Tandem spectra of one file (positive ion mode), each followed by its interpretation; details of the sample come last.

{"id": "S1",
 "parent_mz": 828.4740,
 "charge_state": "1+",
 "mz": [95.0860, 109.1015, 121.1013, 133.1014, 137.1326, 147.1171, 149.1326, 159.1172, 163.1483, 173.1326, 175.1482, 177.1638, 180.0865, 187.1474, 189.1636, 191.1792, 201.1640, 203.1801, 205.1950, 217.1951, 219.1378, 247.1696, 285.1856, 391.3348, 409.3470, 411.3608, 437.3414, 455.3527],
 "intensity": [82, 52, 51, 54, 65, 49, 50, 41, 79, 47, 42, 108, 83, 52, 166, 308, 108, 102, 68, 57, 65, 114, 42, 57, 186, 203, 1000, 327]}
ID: Tentatively CC1(C)CCC2(C(=O)OC3OC(CO)C(O)C(O)C3O)CCC3(C)C(=CCC4C5(C)CCC(OC6OC(C(=O)O)C(O)C(O)C6O)C(C)(C)C5CCC43C)C2C1O or a related isomer (C42H66O15, [M+NH4]+). Estimated probability 0.51. tR 7.0 min.
Annotated peaks: m/z 455.3527 C30H47O3+; m/z 437.3414 C30H45O2+; m/z 409.3470 C29H45O+; m/z 391.3348 C29H43+; m/z 285.1856 C19H25O2+; m/z 247.1696 C16H23O2+; m/z 219.1378 C14H19O2+; m/z 217.1951 C16H25+; m/z 205.1950 C15H25+; m/z 203.1801 C15H23+; m/z 201.1640 C15H21+; m/z 191.1792 C14H23+; m/z 189.1636 C14H21+; m/z 187.1474 C14H19+; m/z 180.0865 C6H14NO5+; m/z 177.1638 C13H21+; m/z 175.1482 C13H19+; m/z 173.1326 C13H17+; m/z 163.1483 C12H19+; m/z 159.1172 C12H15+; m/z 149.1326 C11H17+; m/z 147.1171 C11H15+; m/z 137.1326 C10H17+; m/z 133.1014 C10H13+; m/z 121.1013 C9H13+; m/z 109.1015 C8H13+; m/z 95.0860 C7H11+

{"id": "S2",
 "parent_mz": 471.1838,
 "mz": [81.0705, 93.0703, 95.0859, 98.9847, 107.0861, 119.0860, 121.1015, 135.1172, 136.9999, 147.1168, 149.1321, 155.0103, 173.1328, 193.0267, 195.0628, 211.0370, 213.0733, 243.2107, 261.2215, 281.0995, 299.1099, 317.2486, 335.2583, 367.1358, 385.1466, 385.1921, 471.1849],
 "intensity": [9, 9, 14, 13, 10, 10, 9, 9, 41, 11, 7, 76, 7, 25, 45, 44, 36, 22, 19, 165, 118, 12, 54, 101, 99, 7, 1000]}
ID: [M+Na]+ of C20H32O11, probably CC(O)CC(=O)OC(C)CC(=O)OC(C)CC(=O)OC(C)CC(=O)OC(C)CC(=O)O. Likely class: Carboxylic acids and derivatives. Estimated probability 0.73. tR 7.0 min.
Candidates for C20H32O11 [M+Na]+, with the chance of each: CC(O)CC(=O)OC(C)CC(=O)OC(C)CC(=O)OC(C)CC(=O)OC(C)CC(=O)O: 0.73; other: 0.27
Annotated peaks: m/z 471.1849 C20H32NaO11+ (precursor); m/z 385.1466 C16H26NaO9+; m/z 367.1358 C16H24NaO8+; m/z 299.1099 C12H20NaO7+; m/z 281.0995 C12H18NaO6+; m/z 213.0733 C8H14NaO5+; m/z 195.0628 C8H12NaO4+; m/z 173.1328 C13H17+; m/z 149.1321 C11H17+; m/z 147.1168 C11H15+; m/z 135.1172 C10H15+; m/z 121.1015 C9H13+; m/z 119.0860 C9H11+; m/z 107.0861 C8H11+; m/z 95.0859 C7H11+; m/z 93.0703 C7H9+; m/z 81.0705 C6H9+

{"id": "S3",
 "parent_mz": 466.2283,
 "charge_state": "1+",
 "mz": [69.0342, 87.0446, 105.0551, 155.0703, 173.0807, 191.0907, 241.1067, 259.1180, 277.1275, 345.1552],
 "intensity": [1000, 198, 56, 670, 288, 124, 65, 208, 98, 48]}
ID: Tentatively CC(O)CC(=O)OC(C)CC(=O)OC(C)CC(=O)OC(C)CC(=O)OC(C)CC(=O)O (C20H32O11, [M+NH4]+). Likely class: Carboxylic acids and derivatives. Estimated probability 0.68. tR 7.0 min.
Candidates for C20H32O11 [M+NH4]+, with the chance of each: CC(O)CC(=O)OC(C)CC(=O)OC(C)CC(=O)OC(C)CC(=O)OC(C)CC(=O)O: 0.68; other: 0.32
Annotated peaks: m/z 345.1552 C16H25O8+; m/z 277.1275 C12H21O7+; m/z 259.1180 C12H19O6+; m/z 241.1067 C12H17O5+; m/z 191.0907 C8H15O5+; m/z 173.0807 C8H13O4+; m/z 155.0703 C8H11O3+; m/z 105.0551 C4H9O3+; m/z 87.0446 C4H7O2+; m/z 69.0342 C4H5O+

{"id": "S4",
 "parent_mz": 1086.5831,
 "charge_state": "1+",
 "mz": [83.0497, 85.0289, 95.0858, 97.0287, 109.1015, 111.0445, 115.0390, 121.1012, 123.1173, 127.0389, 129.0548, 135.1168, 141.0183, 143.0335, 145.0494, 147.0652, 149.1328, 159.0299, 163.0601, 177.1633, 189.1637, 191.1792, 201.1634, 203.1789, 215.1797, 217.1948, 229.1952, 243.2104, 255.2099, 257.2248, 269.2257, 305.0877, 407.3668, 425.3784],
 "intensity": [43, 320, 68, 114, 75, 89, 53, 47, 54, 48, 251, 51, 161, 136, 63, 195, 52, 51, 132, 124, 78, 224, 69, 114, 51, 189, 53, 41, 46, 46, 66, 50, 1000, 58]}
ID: [M+NH4]+ of C54H84O21; probably Soyasaponin bg, CC1=C(O)C(=O)CC(OC2CC(C)(C)CC3C4=CCC5C6(C)CCC(OC7OC(C(=O)O)C(O)C(O)C7OC7OC(CO)C(O)C(O)C7OC7OC(C)C(O)C(O)C7O)C(C)(CO)C6CCC5(C)C4(C)CCC23C)O1 or a near isomer. Likely class: Prenol lipids. Estimated probability 0.82. tR 7.2 min.
Candidates for C54H84O21 [M+NH4]+, with the chance of each: Soyasaponin bg, CC1=C(O)C(=O)CC(OC2CC(C)(C)CC3C4=CCC5C6(C)CCC(OC7OC(C(=O)O)C(O)C(O)C7OC7OC(CO)C(O)C(O)C7OC7OC(C)C(O)C(O)C7O)C(C)(CO)C6CCC5(C)C4(C)CCC23C)O1: 0.29; other: 0.71
Annotated peaks: m/z 425.3784 C30H49O+; m/z 407.3668 C30H47+; m/z 305.0877 C12H17O9+; m/z 269.2257 C20H29+; m/z 243.2104 C18H27+; m/z 229.1952 C17H25+; m/z 217.1948 C16H25+; m/z 215.1797 C16H23+; m/z 203.1789 C15H23+; m/z 201.1634 C15H21+; m/z 191.1792 C14H23+; m/z 189.1637 C14H21+; m/z 177.1633 C13H21+; m/z 163.0601 C6H11O5+; m/z 149.1328 C11H17+; m/z 147.0652 C6H11O4+; m/z 145.0494 C6H9O4+; m/z 143.0335 C6H7O4+; m/z 141.0183 C6H5O4+; m/z 135.1168 C10H15+; m/z 129.0548 C6H9O3+; m/z 127.0389 C6H7O3+; m/z 123.1173 C9H15+; m/z 121.1012 C9H13+; m/z 115.0390 C5H7O3+; m/z 111.0445 C6H7O2+; m/z 109.1015 C8H13+; m/z 97.0287 C5H5O2+; m/z 95.0858 C7H11+; m/z 85.0289 C4H5O2+; m/z 83.0497 C5H7O+

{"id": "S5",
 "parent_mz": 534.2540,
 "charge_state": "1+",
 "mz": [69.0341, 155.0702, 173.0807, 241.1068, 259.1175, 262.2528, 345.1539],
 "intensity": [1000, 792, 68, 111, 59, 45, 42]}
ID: C24H40NO12+; most likely C24H36O12 as [M+NH4]+. No structure assigned. Likely class: Carboxylic acids and derivatives. Estimated probability 0.84. tR 7.8 min.
Candidates for C24H36O12 [M+NH4]+, with the chance of each: CC1CC(=O)OC(C)CC(=O)OC(C)CC(=O)OC(C)CC(=O)OC(C)CC(=O)OC(C)CC(=O)O1: 0.41; other: 0.59
Annotated peaks: m/z 345.1539 C16H25O8+; m/z 262.2528 C18H32N+; m/z 259.1175 C12H19O6+; m/z 241.1068 C12H17O5+; m/z 173.0807 C8H13O4+; m/z 155.0702 C8H11O3+; m/z 69.0341 C4H5O+

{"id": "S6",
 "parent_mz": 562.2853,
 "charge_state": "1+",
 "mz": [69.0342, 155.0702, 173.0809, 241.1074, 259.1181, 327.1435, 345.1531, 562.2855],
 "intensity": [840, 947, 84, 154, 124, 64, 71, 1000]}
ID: Low-mass fragments fit 173.0809 C8H13O4+, 155.0702 C8H11O3+. tR 7.8 min.

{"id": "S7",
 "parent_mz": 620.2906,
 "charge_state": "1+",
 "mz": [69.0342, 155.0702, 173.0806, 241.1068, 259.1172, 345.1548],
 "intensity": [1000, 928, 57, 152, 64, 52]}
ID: Tentatively CC1CC(=O)OC(C)CC(=O)OC(C)CC(=O)OC(C)CC(=O)OC(C)CC(=O)OC(C)CC(=O)OC(C)CC(=O)O1 (C28H42O14, [M+NH4]+). Estimated probability 0.62. tR 7.9 min.
Candidates for C28H42O14 [M+NH4]+, with the chance of each: CC1CC(=O)OC(C)CC(=O)OC(C)CC(=O)OC(C)CC(=O)OC(C)CC(=O)OC(C)CC(=O)OC(C)CC(=O)O1: 0.62; other: 0.38
Annotated peaks: m/z 345.1548 C16H25O8+; m/z 259.1172 C12H19O6+; m/z 241.1068 C12H17O5+; m/z 173.0806 C8H13O4+; m/z 155.0702 C8H11O3+; m/z 69.0342 C4H5O+

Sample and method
Organism: Brassica oleracea
Instrument: Orbitrap Fusion
Study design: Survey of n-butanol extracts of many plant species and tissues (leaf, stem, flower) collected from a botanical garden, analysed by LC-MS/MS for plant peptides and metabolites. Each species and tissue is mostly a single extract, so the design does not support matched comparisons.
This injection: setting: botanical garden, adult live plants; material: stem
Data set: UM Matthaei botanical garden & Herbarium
